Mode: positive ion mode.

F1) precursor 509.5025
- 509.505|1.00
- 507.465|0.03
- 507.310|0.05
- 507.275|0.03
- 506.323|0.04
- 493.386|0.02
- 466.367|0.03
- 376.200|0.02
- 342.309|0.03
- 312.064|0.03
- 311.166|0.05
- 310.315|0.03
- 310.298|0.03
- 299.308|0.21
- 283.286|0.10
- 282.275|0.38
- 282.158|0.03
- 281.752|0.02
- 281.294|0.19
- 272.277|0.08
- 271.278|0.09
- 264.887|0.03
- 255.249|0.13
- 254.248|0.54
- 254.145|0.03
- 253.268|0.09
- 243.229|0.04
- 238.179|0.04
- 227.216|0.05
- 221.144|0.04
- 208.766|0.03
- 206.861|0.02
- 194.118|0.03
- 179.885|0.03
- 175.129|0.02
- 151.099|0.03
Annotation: Ion formula probably C32H65N2O2+. This scan alone may not settle the call. Observed at 582 s.

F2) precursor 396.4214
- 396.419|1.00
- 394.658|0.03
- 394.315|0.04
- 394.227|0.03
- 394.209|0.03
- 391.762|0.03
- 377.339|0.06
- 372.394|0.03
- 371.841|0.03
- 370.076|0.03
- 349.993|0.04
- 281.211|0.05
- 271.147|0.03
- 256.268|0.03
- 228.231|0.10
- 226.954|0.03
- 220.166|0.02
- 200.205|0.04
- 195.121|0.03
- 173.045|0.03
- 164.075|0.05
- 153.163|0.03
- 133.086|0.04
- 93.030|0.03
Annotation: Ion formula probably C26H54NO+. This scan alone may not settle the call. Observed at 563 s.

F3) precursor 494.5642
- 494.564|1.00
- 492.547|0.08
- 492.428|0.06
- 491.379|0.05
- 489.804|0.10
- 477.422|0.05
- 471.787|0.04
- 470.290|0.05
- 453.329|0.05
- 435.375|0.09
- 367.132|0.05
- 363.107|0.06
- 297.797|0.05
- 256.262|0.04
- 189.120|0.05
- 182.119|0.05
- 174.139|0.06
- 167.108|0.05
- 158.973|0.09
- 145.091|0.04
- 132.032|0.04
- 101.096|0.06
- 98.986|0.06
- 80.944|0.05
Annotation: Ion formula probably C34H72N+. This scan alone may not settle the call. Observed at 570 s.

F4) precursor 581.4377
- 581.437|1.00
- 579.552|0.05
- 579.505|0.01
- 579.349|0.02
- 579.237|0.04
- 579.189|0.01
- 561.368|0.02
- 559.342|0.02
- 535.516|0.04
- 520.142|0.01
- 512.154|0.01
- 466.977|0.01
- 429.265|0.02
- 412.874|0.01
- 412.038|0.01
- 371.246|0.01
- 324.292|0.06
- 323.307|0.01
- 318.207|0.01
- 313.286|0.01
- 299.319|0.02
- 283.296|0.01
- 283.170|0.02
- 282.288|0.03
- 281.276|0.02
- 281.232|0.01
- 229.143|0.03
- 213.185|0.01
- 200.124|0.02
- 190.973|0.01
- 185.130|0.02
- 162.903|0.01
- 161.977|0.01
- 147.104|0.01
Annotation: Ion formula probably C32H62NaO7+. This ion alone may not settle the call. Observed at 553 s.

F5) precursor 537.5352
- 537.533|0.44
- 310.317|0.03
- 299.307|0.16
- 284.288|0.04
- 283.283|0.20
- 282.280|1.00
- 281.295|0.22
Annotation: Tentatively N-[2-(hexadecanoylamino)ethyl]hexadecanamide, CCCCCCCCCCCCCCCC(=O)NCCNC(=O)CCCCCCCCCCCCCCC or a related isomer (C34H68N2O2, [M+H]+). Class: Fatty Acyls. Observed at 627 s.
Ranked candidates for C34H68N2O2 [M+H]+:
  N-[2-(hexadecanoylamino)ethyl]hexadecanamide, CCCCCCCCCCCCCCCC(=O)NCCNC(=O)CCCCCCCCCCCCCCC (0.68)
  not listed (0.32)
Peak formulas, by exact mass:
  281.295 = C18H37N2+
  282.280 = C18H36NO+
  299.307 = C18H39N2O+
  537.533 = C34H69N2O2+ precursor

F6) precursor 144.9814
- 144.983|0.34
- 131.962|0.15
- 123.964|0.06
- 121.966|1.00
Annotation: Reads as inorganic or metal-containing ion. Observed at 611 s.

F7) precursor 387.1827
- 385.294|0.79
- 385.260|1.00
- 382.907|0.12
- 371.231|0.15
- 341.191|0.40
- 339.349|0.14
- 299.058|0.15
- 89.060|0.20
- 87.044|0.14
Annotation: By mass alone: 89.060 C4H9O2+, 87.044 C4H7O2+. Often a marker: 89.060 (polyethylene glycol unit); isomers are possible. Observed at 582 s.

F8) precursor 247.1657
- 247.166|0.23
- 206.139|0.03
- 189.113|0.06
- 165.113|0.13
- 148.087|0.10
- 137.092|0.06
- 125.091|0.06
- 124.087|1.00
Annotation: Ion formula probably C12H19N6+. Observed at 567 s.
Peak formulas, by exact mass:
  124.087 = C6H10N3+
  148.087 = C8H10N3+
  165.113 = C8H13N4+
  189.113 = C10H13N4+
  247.166 = C12H19N6+ precursor

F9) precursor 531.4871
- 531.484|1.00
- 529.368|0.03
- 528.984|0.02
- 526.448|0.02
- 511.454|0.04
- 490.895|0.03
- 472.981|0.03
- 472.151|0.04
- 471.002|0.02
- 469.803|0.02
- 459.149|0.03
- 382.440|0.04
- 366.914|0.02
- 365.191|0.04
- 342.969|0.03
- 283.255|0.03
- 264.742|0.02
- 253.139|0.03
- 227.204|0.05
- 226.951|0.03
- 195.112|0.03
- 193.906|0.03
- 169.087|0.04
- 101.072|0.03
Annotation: Ion formula probably C32H64N2NaO2+. This ion alone may not settle the call. Observed at 582 s.

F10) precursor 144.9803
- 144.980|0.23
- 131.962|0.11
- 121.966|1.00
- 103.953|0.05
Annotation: Reads as inorganic or metal-containing ion. Observed at 572 s.

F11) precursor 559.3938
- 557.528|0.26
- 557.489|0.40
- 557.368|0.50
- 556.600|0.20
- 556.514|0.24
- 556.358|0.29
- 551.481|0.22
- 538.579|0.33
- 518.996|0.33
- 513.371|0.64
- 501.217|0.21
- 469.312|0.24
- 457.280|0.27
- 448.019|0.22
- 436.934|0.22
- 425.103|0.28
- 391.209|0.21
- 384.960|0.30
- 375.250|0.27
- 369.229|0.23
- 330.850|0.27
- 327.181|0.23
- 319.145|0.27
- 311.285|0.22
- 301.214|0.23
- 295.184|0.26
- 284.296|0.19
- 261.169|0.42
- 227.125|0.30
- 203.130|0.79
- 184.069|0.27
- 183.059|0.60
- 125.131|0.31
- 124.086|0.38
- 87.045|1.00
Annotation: By mass alone: 124.086 C6H10N3+, 87.045 C4H7O2+. Observed at 608 s.

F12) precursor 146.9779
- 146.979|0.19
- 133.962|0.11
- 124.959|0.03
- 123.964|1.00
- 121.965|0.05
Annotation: Reads as inorganic or metal-containing ion. Observed at 623 s.

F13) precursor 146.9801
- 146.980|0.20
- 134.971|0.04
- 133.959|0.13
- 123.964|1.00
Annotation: Reads as inorganic or metal-containing ion. Observed at 593 s.

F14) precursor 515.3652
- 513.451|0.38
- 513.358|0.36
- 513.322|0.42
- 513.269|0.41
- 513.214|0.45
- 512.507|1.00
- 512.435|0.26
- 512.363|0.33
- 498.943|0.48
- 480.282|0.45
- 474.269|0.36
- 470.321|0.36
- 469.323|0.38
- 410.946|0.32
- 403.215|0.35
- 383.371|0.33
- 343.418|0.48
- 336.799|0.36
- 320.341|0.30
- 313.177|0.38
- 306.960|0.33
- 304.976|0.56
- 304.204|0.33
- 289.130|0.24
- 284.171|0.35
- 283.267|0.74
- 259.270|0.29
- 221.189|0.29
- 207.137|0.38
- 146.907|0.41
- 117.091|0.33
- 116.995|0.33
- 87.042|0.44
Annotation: Mass differences fit C2H6O to 469.323. By mass alone: 117.091 C6H13O2+. Observed at 595 s.

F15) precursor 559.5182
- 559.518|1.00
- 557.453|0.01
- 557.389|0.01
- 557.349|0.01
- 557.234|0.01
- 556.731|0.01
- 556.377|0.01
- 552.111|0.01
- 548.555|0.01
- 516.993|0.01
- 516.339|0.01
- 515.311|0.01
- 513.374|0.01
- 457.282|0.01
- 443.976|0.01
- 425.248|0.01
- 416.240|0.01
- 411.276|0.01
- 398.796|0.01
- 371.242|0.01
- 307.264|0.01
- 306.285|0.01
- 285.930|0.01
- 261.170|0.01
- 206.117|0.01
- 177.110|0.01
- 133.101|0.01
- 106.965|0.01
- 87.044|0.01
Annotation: Composition C34H68N2NaO2+; not identified further. This ion alone may not settle the call. Observed at 626 s.

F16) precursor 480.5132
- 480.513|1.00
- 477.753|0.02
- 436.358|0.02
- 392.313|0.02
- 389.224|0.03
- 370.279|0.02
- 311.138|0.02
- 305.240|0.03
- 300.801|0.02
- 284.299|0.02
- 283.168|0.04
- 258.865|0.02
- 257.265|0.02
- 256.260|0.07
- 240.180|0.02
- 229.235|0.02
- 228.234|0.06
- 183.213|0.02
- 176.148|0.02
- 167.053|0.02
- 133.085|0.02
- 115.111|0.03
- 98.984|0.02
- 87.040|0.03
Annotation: Ion formula probably C32H66NO+. This scan alone may not settle the call. Observed at 569 s.

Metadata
Species: Homo sapiens
Acquired on: maXis impact HD
Method: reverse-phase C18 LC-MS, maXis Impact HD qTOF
Extract: 90% ethanol-water
Material: stool (fecal swab)
Data set: American Gut Phase 1 - Metabolomics
